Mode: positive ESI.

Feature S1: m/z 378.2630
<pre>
55.057	10
83.085	10 C6H11+
100.112	100 C6H14N+
162.945	12
218.054	11
256.967	17
257.968	23
357.248	8
369.245	13
378.261	100 C22H36NO4+ precursor
</pre>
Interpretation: C22H36NO4+; most likely C22H35NO4 as [M+H]+. No structure assigned. Class: Benzene and substituted derivatives. tR 5.0 min.

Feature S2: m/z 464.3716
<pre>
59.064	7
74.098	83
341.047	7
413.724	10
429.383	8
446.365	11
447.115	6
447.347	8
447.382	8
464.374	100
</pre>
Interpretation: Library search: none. Ranked ion formulas (unconfirmed): C28H50NO4+, score 0.50. If C28H50NO4+: main product ions: 447.347 C28H47O4+, 446.365 C28H48NO3+. Precursor loses NH3 to 447.347. tR 5.1 min.

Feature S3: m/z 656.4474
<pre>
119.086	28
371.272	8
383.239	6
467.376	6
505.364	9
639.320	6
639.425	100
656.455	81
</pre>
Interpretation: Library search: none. No confident formula. Precursor loses NH3 to 639.425. Fragments with one fitting formula: 119.086 C9H11+. tR 5.0 min.

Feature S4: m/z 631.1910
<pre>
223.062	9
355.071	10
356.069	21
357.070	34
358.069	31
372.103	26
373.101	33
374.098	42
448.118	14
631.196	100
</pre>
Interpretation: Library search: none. No confident formula. tR 3.9 min.

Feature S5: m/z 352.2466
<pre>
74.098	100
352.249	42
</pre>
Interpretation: Ion formula C20H34NO4+; adduct and structure open. A better scan would help confirm this. tR 5.0 min.

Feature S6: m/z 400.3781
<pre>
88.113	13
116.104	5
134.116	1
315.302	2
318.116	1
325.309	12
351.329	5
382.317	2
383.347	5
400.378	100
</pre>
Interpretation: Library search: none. No confident formula. Fragments with one fitting formula: 88.113 C5H14N+. tR 4.3 min.

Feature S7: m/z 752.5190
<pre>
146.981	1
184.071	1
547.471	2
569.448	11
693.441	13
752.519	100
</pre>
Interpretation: Ion formula C40H76NNaO8P+; adduct and structure open. Class: Glycerophospholipids. tR 5.6 min.

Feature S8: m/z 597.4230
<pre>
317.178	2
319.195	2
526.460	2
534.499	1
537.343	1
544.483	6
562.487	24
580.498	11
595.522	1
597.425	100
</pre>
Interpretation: Best ion formula, uncertain: C36H62KO4+. This ion alone may not settle the call. tR 4.0 min.

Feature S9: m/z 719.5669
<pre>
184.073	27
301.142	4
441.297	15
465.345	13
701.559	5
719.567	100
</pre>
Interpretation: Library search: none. Ranked ion formulas (unconfirmed): C39H80N2O7P+, score 0.72. If right, neutral C39H79N2O7P, [M+H]+. If C39H80N2O7P+: peaks explained: 701.559 C39H78N2O6P+, 465.345 C23H50N2O5P+, 441.297 C21H46O7P+, 184.073 C5H15NO4P+. Precursor loses H2O to 701.559. tR 4.8 min.

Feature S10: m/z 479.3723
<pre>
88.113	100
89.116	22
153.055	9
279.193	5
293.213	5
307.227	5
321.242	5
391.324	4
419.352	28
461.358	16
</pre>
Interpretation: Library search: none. No confident formula. Precursor loses C2H4O2 to 419.352. Fragments with one fitting formula: 88.113 C5H14N+. tR 4.1 min.

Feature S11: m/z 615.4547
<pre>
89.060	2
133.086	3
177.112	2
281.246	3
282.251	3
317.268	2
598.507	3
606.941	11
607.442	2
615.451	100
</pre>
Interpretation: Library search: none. No confident formula. Fragments with one fitting formula: 133.086 C6H13O3+, 89.060 C4H9O2+. tR 3.5 min.

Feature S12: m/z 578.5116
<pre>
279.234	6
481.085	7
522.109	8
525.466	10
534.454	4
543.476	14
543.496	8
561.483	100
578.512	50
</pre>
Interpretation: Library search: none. No confident formula. Precursor loses NH3 to 561.483, H2O + NH3 to 543.476. tR 4.5 min.

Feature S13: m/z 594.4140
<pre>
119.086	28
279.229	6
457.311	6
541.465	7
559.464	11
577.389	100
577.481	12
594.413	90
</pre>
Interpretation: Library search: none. Ranked ion formulas (unconfirmed): C32H56N3O7+, score 0.15. Precursor loses NH3 to 577.389. Fragments with one fitting formula: 119.086 C9H11+. tR 4.4 min.

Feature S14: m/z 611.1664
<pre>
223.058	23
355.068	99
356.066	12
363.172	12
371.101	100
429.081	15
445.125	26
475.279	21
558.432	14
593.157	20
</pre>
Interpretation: Likely siloxane background ion. tR 3.9 min.

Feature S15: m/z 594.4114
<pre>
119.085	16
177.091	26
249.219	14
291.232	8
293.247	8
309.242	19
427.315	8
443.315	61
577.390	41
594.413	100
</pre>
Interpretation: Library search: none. No confident formula. Fragments with one fitting formula: 119.085 C9H11+. tR 5.3 min.

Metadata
Method: reversed-phase LC-MS QTOF positive mode
Run type: pooled QC
Project: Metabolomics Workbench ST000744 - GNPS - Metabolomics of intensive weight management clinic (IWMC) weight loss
